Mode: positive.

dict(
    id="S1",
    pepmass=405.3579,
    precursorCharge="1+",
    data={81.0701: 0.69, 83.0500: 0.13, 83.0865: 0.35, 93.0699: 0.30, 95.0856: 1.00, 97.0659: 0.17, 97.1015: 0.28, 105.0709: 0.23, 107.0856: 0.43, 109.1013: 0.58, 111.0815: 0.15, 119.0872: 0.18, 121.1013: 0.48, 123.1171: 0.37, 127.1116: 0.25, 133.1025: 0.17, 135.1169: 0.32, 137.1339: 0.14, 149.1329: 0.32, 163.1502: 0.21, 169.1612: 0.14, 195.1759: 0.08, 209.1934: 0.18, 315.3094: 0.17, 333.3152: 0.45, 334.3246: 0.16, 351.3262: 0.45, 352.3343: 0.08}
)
Mass differences fit 3 H2O to 351.3262. Candidate ion formulas, none certain: C23H49O5+ (73% of fragment height). Top candidate: [M+H]+ of C23H48O5. Assuming C23H49O5+: peaks explained: 351.3262 C23H43O2+, 333.3152 C23H41O+, 149.1329 C11H17+, 135.1169 C10H15+, 127.1116 C8H15O+, 123.1171 C9H15+, 121.1013 C9H13+, 109.1013 C8H13+, 107.0856 C8H11+, 105.0709 C8H9+, 97.1015 C7H13+, 95.0856 C7H11+, 93.0699 C7H9+, 83.0865 C6H11+, 83.0500 C5H7O+, 81.0701 C6H9+. RT = 4.6 min

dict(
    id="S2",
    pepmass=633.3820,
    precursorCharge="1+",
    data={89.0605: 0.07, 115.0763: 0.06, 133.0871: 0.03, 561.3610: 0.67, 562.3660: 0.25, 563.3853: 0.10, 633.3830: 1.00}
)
Tentative composition C30H58NaO12+. RT = 4.6 min.
Peaks:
  m/z 89.0605 C4H9O2+
  m/z 115.0763 C6H11O2+
  m/z 633.3830 precursor

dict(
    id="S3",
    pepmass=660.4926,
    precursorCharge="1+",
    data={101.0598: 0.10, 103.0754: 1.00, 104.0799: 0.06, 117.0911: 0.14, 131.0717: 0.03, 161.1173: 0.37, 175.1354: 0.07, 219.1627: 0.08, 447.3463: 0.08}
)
Likely formula C32H66O12 ([M+NH4]+, ion C32H70NO12+). Likely class: Organooxygen compounds. RT = 4.5 min.
Peaks:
  m/z 101.0598 C5H9O2+
  m/z 103.0754 C5H11O2+
  m/z 117.0911 C6H13O2+
  m/z 161.1173 C8H17O3+
Chance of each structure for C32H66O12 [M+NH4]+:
  CC(O)COC(C)COC(C)COC(C)COC(C)COC(C)COC(C)COC(C)COC(C)COC(C)COCCO (in silico), p=8%
  CC(CO)OCC(C)OCC(C)OCC(C)OCC(C)OCC(C)OCC(C)OCC(C)OCC(C)OCC(C)OCCO (in silico), p=4%
  CCOCC(O)COC(C)COC(C)COC(C)COC(C)COC(C)COC(C)COC(C)COC(C)COC(C)CO, p=4%
  COCCOCCOC(C)COC(C)COC(C)COC(C)COC(C)COC(C)COC(C)COC(C)COCCOC (in silico), p=3%
  not listed, p=81%

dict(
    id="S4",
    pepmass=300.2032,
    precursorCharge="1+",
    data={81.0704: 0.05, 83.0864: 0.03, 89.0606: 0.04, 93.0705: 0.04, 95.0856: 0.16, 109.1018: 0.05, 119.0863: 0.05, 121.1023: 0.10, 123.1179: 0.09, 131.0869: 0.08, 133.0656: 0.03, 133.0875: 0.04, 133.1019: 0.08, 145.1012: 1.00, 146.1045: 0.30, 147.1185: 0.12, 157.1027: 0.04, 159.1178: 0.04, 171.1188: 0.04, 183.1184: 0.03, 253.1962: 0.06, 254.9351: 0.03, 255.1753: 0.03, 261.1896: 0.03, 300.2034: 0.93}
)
Tentative composition C12H30NO7+. This spectrum alone may not be enough to confirm it. RT = 4.6 min.
Peaks:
  m/z 81.0704 C6H9+
  m/z 95.0856 C7H11+
  m/z 109.1018 C8H13+
  m/z 119.0863 C9H11+
  m/z 133.1019 C10H13+
  m/z 145.1012 C11H13+
  m/z 300.2034 precursor
Chance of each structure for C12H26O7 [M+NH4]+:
  Hexaethylene glycol, OCCOCCOCCOCCOCCOCCO, p=31%
  not listed, p=69%

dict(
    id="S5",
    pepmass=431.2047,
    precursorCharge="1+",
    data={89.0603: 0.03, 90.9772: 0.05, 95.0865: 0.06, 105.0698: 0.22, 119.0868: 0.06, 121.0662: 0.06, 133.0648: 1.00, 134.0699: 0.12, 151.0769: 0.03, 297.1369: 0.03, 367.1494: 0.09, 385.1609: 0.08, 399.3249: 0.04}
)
Tentative composition C24H31O7+. This scan alone may not settle the call. RT = 4.6 min.
Peaks:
  m/z 95.0865 C7H11+
  m/z 105.0698 C8H9+
  m/z 133.0648 C9H9O+

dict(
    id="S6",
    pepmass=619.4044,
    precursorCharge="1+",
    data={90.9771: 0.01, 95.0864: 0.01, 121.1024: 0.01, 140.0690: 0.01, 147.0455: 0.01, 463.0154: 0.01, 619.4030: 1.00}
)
The ion is C30H60NaO11+. This ion alone may not settle the call. RT = 4.6 min

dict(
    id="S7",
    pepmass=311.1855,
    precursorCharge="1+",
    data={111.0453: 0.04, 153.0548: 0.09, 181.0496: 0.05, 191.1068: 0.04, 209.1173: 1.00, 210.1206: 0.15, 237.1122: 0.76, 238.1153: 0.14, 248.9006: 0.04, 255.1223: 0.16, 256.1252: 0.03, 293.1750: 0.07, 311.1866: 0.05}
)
Likely formula C17H26O5 ([M+H]+, ion C17H27O5+). RT = 4.6 min.
Peaks:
  m/z 153.0548 C8H9O3+
  m/z 181.0496 C9H9O4+
  m/z 209.1173 C12H17O3+
  m/z 237.1122 C13H17O4+
  m/z 255.1223 C13H19O5+
  m/z 293.1750 C17H25O4+
  m/z 311.1866 precursor

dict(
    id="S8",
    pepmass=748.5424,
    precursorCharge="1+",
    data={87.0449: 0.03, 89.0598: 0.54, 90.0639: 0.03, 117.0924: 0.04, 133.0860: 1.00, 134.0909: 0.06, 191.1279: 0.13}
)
Tentative composition C36H78NO14+. Likely class: Organooxygen compounds. RT = 4.5 min.
Peaks:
  m/z 89.0598 C4H9O2+
  m/z 133.0860 C6H13O3+
  m/z 191.1279 C9H19O4+

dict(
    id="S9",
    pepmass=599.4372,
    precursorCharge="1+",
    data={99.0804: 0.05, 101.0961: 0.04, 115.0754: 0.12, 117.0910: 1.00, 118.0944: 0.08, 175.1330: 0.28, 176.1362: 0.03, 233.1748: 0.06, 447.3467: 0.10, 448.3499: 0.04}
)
Tentatively PPG (10), CC(O)COC(C)COC(C)COC(C)COC(C)COC(C)COC(C)COC(C)COC(C)COC(C)CO (C30H62O11, [M+H]+). Likely class: Organooxygen compounds. RT = 4.4 min.
Peaks:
  m/z 99.0804 C6H11O+
  m/z 115.0754 C6H11O2+
  m/z 117.0910 C6H13O2+
  m/z 175.1330 C9H19O3+
  m/z 233.1748 C12H25O4+
Chance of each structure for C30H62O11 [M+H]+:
  PPG (10), CC(O)COC(C)COC(C)COC(C)COC(C)COC(C)COC(C)COC(C)COC(C)COC(C)CO, p=50%
  CC(O)COC(C)COC(C)COC(C)COC(C)COCC(C)OCC(C)OCC(C)OCC(C)OCC(C)O, p=9%
  not listed, p=41%

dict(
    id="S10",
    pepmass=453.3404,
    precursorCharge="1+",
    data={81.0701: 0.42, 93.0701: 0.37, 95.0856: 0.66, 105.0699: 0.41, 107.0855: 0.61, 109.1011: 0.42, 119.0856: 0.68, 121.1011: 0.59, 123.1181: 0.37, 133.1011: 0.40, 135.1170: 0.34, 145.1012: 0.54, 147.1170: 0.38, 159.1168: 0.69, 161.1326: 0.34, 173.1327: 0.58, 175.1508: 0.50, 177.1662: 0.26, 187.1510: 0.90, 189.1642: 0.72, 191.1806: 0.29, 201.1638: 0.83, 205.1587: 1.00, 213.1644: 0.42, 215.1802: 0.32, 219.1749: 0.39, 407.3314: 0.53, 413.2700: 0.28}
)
Candidate ion formulas, none certain: C27H49O3S+ (95% of fragment height). Assuming C27H49O3S+: fragment formulas: 219.1749 C15H23O+, 215.1802 C16H23+, 213.1644 C16H21+, 205.1587 C14H21O+, 201.1638 C15H21+, 189.1642 C14H21+, 187.1510 C11H23S+, 175.1508 C10H23S+, 173.1327 C13H17+, 161.1326 C12H17+, 159.1168 C12H15+, 147.1170 C11H15+, 145.1012 C11H13+, 135.1170 C10H15+, 133.1011 C10H13+, 121.1011 C9H13+, 119.0856 C9H11+, 109.1011 C8H13+, 107.0855 C8H11+, 105.0699 C8H9+, 95.0856 C7H11+, 93.0701 C7H9+, 81.0701 C6H9+. RT = 4.6 min

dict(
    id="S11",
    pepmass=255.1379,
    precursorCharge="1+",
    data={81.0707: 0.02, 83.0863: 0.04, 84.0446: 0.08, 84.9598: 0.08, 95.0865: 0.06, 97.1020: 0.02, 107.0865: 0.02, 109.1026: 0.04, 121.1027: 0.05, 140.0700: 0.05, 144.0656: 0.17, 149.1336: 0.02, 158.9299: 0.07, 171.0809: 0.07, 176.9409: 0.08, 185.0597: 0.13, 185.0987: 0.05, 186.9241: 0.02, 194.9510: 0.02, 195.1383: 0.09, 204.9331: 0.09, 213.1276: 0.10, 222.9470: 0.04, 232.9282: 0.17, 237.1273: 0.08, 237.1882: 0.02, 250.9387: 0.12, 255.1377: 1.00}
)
Likely formula C17H18O2 ([M+H]+, ion C17H19O2+). RT = 4.6 min

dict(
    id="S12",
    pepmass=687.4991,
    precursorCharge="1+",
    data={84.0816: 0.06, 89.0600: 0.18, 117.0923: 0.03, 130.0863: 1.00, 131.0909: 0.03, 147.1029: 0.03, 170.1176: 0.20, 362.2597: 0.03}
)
Tentative composition C38H72O8P+. This scan alone may not settle the call. Much of the strong signal is not assigned to this ion. RT = 4.5 min

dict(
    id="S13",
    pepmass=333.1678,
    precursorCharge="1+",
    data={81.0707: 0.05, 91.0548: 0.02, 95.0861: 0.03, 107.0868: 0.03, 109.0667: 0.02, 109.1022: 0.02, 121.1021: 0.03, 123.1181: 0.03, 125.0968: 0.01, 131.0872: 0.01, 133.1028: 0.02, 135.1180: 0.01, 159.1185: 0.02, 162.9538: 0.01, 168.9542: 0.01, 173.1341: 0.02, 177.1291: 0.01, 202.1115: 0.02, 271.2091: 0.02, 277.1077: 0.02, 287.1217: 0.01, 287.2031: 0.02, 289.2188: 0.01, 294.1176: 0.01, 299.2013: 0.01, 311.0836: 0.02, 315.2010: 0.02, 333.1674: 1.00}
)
Tentative composition C17H26NaO5+. RT = 4.6 min

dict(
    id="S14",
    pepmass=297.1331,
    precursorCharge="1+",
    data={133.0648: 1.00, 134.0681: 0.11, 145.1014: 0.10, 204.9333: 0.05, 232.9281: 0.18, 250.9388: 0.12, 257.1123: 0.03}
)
Likely formula C15H20O6 ([M+H]+, ion C15H21O6+). RT = 4.6 min.
Peaks:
  m/z 133.0648 C9H9O+
  m/z 145.1014 C11H13+

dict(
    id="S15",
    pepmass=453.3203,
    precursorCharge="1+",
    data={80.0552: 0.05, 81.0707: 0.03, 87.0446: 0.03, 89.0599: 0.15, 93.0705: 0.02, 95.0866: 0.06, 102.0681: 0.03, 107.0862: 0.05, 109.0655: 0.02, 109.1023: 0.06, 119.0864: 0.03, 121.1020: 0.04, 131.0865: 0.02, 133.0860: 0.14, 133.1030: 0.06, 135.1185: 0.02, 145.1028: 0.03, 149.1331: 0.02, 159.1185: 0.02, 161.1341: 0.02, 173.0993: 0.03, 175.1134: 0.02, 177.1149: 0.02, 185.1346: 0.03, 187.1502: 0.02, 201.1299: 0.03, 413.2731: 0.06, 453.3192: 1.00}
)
Small ions: 149.1331 C11H17+, 133.0860 C6H13O3+, 121.1020 C9H13+, 109.0655 C7H9O+, 107.0862 C8H11+, 93.0705 C7H9+, 89.0599 C4H9O2+, 87.0446 C4H7O2+, 81.0707 C6H9+. Often a marker: 133.0860 (polyethylene glycol unit), 89.0599 (polyethylene glycol unit); isomers are possible. RT = 4.5 min

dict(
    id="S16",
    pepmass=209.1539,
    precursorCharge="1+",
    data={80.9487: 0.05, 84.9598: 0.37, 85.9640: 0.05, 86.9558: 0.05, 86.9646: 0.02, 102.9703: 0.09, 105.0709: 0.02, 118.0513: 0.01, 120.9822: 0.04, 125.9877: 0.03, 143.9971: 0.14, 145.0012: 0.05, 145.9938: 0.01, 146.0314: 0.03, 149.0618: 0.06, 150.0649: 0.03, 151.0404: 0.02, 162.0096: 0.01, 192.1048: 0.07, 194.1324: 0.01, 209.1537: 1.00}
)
Tentative composition C13H21O2+. This ion alone may not settle the call. RT = 4.4 min

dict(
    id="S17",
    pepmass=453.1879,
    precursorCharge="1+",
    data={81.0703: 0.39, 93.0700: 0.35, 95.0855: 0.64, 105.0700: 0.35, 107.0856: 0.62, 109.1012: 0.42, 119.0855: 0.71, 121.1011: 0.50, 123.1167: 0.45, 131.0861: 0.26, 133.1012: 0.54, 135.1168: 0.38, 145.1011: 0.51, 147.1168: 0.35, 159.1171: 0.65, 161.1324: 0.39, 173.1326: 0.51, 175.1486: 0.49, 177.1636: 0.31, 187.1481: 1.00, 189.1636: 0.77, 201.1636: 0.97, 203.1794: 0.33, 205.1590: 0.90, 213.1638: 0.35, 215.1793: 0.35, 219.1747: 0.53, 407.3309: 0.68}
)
Small ions: 173.1326 C13H17+, 161.1324 C12H17+, 159.1171 C12H15+, 147.1168 C11H15+, 145.1011 C11H13+, 135.1168 C10H15+, 133.1012 C10H13+, 131.0861 C10H11+, 123.1167 C9H15+, 121.1011 C9H13+, 119.0855 C9H11+, 109.1012 C8H13+, 107.0856 C8H11+, 105.0700 C8H9+, 95.0855 C7H11+, 93.0700 C7H9+, 81.0703 C6H9+. Candidate ion formulas, none certain: C21H29N2O9+ (95% of fragment height). RT = 4.6 min

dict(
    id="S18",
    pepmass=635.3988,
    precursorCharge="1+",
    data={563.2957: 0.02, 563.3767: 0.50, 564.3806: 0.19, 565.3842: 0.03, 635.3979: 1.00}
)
Likely formula C30H60O12 ([M+Na]+, ion C30H60NaO12+). This ion alone may not settle the call. RT = 4.5 min

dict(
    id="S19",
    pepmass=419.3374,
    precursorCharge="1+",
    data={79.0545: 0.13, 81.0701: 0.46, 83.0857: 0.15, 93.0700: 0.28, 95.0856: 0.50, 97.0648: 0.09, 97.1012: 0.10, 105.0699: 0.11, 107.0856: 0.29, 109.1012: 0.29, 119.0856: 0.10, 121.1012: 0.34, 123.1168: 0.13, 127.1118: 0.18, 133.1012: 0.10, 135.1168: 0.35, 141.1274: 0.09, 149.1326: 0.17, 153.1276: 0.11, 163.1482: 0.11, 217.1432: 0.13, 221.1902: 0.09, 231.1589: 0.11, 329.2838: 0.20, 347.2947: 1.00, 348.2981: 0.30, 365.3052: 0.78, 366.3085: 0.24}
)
Mass differences fit 3 H2O to 365.3052. Candidate ion formulas, none certain: C23H47O6+ (90% of fragment height). Top candidate: [M+H]+ of C23H46O6. Assuming C23H47O6+: main product ions: 365.3052 C23H41O3+, 347.2947 C23H39O2+, 329.2838 C23H37O+, 231.1589 C12H23O4+, 221.1902 C15H25O+, 217.1432 C11H21O4+, 163.1482 C12H19+, 153.1276 C10H17O+, 149.1326 C11H17+, 141.1274 C9H17O+, 135.1168 C10H15+, 133.1012 C10H13+, 127.1118 C8H15O+, 123.1168 C9H15+, 121.1012 C9H13+, 119.0856 C9H11+, 109.1012 C8H13+, 107.0856 C8H11+, 105.0699 C8H9+, 97.1012 C7H13+, 97.0648 C6H9O+, 95.0856 C7H11+, 93.0700 C7H9+, 83.0857 C6H11+, 81.0701 C6H9+, 79.0545 C6H7+. RT = 4.5 min

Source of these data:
Source: Zea mays with Bacillus subtilis
Mass spectrometer: Q-Exactive
Preparation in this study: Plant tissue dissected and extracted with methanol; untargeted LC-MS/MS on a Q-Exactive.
Extract: methanol
Treatment: Bacillus subtilis inoculation
Material: corn plant tissue
Study: Corn-Bacillus Interaction V
